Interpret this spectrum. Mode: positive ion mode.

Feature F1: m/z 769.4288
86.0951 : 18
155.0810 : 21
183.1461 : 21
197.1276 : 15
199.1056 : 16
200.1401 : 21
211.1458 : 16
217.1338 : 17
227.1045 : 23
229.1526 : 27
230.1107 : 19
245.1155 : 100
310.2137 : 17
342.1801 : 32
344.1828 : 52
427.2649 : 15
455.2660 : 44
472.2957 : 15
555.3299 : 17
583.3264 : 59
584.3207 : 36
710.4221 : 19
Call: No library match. Formula: undetermined. Low-mass fragments fit 86.0951 C5H12N+. Commonly read as 86.0951 (leucine or isoleucine immonium), though other structures fit. Elutes at 354 s.

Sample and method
Sample origin: Staphylococcus aureus
Instrument: impact
Study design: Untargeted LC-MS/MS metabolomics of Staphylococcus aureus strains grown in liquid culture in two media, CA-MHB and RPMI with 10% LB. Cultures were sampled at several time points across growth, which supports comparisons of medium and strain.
Strain: LAC
Time: 3.0 h
Medium: CA-MHB
Method: positive polarity, MS2
Data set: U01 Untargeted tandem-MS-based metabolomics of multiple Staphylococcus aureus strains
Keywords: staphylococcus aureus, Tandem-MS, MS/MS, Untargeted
